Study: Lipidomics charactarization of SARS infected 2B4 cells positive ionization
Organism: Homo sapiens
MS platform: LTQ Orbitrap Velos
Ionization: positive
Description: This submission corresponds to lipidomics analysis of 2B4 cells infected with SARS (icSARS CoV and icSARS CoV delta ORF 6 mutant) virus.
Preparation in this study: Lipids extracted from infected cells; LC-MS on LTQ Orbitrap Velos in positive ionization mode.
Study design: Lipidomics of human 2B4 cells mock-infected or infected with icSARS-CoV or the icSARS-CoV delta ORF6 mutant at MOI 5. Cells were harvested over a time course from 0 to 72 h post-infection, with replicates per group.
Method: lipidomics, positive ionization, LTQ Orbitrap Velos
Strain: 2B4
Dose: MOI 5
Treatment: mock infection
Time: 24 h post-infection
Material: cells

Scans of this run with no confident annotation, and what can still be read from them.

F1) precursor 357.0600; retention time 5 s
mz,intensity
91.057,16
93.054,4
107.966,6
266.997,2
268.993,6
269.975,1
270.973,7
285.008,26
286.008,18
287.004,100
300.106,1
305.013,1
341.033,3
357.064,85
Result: Likely inorganic or metal-containing ion. A better scan would help confirm this. Estimated probability 0.66.

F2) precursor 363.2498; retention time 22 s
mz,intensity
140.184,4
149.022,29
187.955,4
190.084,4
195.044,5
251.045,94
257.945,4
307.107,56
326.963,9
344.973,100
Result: Ion formula probably C22H35O4+. Some main peaks are unassigned, so the spectrum may be mixed.

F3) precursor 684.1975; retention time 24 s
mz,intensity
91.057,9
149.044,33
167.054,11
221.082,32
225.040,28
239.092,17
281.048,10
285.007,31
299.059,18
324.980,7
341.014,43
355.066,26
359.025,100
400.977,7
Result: Likely siloxane background ion. Estimated probability 0.95.

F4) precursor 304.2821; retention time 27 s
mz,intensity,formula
118.086,1,C5H12NO2+
122.080,10,C4H12NO3+
215.126,9,
232.038,1,
256.262,12,C16H34NO+ loss of CH4O2
286.142,1,
286.179,1,
286.272,1,C17H36NO2+ loss of H2O
304.282,100,C17H38NO3+ (precursor)
Result: [M+H]+ of C17H37NO3; a weak lead is N,N-bis(2-hydroxyethyl)tridecan-1-amine oxide, CCCCCCCCCCCCC[N+]([O-])(CCO)CCO or something close to it. Class: Organonitrogen compounds. Estimated probability 0.51.
Chance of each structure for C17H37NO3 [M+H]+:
  N,N-bis(2-hydroxyethyl)tridecan-1-amine oxide, CCCCCCCCCCCCC[N+]([O-])(CCO)CCO: 0.37
  something else: 0.63

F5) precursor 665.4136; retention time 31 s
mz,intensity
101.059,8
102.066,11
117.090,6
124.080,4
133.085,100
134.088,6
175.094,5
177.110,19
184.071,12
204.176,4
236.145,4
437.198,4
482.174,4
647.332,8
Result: By mass alone: 133.085 C6H13O3+, 117.090 C6H13O2+, 101.059 C5H9O2+.

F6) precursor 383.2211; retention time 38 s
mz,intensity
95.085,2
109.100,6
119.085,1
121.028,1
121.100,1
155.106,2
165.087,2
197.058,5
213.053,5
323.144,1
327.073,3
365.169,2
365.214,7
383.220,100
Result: By mass alone: 155.106 C9H15O2+, 121.100 C9H13+, 119.085 C9H11+, 109.100 C8H13+, 95.085 C7H11+.

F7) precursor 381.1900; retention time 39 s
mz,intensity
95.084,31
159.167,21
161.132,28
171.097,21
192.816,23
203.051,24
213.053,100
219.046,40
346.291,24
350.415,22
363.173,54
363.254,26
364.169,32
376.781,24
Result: By mass alone: 161.132 C12H17+, 95.084 C7H11+.

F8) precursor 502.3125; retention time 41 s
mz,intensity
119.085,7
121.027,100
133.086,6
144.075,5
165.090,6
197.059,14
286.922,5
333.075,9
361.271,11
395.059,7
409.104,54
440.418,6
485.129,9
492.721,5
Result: By mass alone: 165.090 C10H13O2+, 144.075 C5H10N3O2+, 133.086 C6H13O3+, 119.085 C9H11+.

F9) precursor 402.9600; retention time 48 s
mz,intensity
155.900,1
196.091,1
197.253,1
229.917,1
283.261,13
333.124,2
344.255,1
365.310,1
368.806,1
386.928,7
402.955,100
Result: Likely inorganic or metal-containing ion. A better scan would help confirm this. Estimated probability 0.78.

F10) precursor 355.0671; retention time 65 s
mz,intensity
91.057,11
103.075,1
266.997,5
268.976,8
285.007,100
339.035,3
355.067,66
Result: Likely siloxane background ion. Estimated probability 0.95.

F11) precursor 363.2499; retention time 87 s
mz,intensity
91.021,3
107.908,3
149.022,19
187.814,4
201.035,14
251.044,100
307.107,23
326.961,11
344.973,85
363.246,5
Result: Ion formula probably C22H35O4+. Some main peaks are unassigned, so the spectrum may be mixed.

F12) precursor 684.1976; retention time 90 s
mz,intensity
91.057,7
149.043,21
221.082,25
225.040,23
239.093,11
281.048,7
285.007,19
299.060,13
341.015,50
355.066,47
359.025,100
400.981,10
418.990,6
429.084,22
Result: Likely siloxane background ion. Estimated probability 0.95.

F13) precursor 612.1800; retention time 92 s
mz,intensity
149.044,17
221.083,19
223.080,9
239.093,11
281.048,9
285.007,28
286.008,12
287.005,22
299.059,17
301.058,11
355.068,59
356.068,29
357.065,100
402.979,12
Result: Likely siloxane background ion. A better scan would help confirm this. Estimated probability 0.93.

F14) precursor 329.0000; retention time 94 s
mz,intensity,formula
95.085,3,
96.995,18,CH5O3S+
97.100,6,C7H13+
98.983,100,C2H4KO2+
133.031,4,
149.062,11,C6H13O2S+
163.077,5,
174.991,16,
175.077,7,
176.988,8,
189.092,4,
268.976,8,
310.039,7,
311.238,7,
Result: [M+K]+ of C10H14N2O4S2; a weak lead is sultiame, NS(=O)(=O)c1ccc(N2CCCCS2(=O)=O)cc1 or something close to it. Estimated probability 0.50.
Chance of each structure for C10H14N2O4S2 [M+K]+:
  sultiame, NS(=O)(=O)c1ccc(N2CCCCS2(=O)=O)cc1: 0.43
  something else: 0.57

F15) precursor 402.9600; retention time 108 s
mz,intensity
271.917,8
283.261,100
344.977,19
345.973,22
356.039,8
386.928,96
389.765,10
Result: Likely inorganic or metal-containing ion. Estimated probability 0.80.

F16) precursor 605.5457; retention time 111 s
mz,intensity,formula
93.069,8,C7H9+
95.085,60,C7H11+
97.101,35,C7H13+
107.993,7,
109.100,36,C8H13+
111.116,18,C8H15+
121.100,26,C9H13+
123.116,23,C9H15+
135.116,27,C10H15+
151.069,8,
151.149,8,
209.996,7,
265.251,26,C18H33O+
605.545,100,C39H73O4+ (precursor)
Result: C39H73O4+; most likely C39H74O5 as [M+H-H2O]+. No structure assigned. Class: Glycerolipids. Estimated probability 0.90.

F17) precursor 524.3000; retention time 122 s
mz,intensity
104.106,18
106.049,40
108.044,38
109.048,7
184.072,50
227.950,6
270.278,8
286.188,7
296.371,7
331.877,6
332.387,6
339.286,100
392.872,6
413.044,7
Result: By mass alone: 108.044 C6H6NO+, 106.049 C3H8NO3+, 104.106 C5H14NO+.

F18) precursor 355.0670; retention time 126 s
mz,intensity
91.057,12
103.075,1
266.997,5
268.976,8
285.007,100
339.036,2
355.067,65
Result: Likely siloxane background ion. Estimated probability 0.95.

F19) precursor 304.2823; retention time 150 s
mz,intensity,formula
104.070,1,
118.085,3,C5H12NO2+
122.080,18,C4H12NO3+
175.001,2,
204.043,2,
212.236,1,
215.126,1,
220.037,1,
232.037,2,
242.246,1,
256.261,37,C16H34NO+ loss of CH4O2
276.026,1,
286.272,3,C17H36NO2+ loss of H2O
304.282,100,C17H38NO3+ (precursor)
Result: [M+H]+ of C17H37NO3; a weak lead is N,N-bis(2-hydroxyethyl)tridecan-1-amine oxide, CCCCCCCCCCCCC[N+]([O-])(CCO)CCO or something close to it. Class: Organonitrogen compounds. Estimated probability 0.66.
Chance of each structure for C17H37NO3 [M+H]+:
  N,N-bis(2-hydroxyethyl)tridecan-1-amine oxide, CCCCCCCCCCCCC[N+]([O-])(CCO)CCO: 0.66
  CC(C)CCCCCCCCCC[N+]([O-])(CCO)CCO (in silico): 0.03
  something else: 0.31

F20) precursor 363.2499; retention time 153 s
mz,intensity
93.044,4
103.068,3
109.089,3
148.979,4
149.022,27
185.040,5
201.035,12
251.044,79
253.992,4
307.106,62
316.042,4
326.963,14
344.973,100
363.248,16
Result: Ion formula probably C22H35O4+. Some main peaks are unassigned, so the spectrum may be mixed.

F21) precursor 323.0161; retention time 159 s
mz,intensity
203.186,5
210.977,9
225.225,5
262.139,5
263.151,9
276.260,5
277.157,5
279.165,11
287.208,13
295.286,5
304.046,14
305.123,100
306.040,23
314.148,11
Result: Ion formula probably C9H13N2O7P2+.

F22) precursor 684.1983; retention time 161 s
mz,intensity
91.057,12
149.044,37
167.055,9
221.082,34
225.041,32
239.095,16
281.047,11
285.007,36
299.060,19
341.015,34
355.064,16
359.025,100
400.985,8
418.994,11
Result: By mass alone: 167.055 C6H7N4O2+, 149.044 C5H9O5+.

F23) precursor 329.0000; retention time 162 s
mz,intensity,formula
95.085,2,
96.994,12,CH5O3S+
97.100,2,
98.983,100,C2H4KO2+
149.062,6,C6H13O2S+
163.078,2,
174.991,12,
175.077,3,
176.988,6,C6H6KN2S+
268.977,4,
269.974,2,
310.038,7,
311.040,3,
311.238,3,
Result: [M+K]+ of C10H14N2O4S2; a weak lead is sultiame, NS(=O)(=O)c1ccc(N2CCCCS2(=O)=O)cc1 or something close to it. Estimated probability 0.50.
Chance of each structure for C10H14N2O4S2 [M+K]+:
  sultiame, NS(=O)(=O)c1ccc(N2CCCCS2(=O)=O)cc1: 0.43
  something else: 0.57

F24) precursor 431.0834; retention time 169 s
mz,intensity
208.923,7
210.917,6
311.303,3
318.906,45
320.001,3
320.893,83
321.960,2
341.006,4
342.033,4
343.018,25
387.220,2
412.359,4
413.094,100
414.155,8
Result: Likely inorganic or metal-containing ion. A better scan would help confirm this. Estimated probability 0.60.

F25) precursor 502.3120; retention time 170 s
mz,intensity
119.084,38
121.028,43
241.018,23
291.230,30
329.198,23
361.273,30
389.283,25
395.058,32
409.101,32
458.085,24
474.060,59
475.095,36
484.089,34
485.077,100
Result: Ion formula probably C29H44NO6+. A better scan would help confirm this.

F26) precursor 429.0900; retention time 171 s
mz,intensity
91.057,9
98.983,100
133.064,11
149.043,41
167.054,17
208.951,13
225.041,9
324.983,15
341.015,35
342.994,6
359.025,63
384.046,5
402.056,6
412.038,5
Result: Likely siloxane background ion. Estimated probability 0.95.

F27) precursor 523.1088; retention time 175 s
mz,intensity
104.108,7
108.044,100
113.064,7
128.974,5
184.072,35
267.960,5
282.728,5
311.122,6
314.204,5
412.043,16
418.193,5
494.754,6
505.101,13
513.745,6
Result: Tentative formulas, best first: C21H23N4O10S+ (score 0.26, explains 64%). By mass alone: 108.044 C6H6NO+.

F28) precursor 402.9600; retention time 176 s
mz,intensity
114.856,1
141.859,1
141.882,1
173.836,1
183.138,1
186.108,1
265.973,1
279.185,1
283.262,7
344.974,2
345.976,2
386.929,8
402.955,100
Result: Likely inorganic or metal-containing ion. Estimated probability 0.80.

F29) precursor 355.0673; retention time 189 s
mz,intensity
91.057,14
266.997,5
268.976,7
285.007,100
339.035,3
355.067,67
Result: Likely siloxane background ion. Estimated probability 0.95.
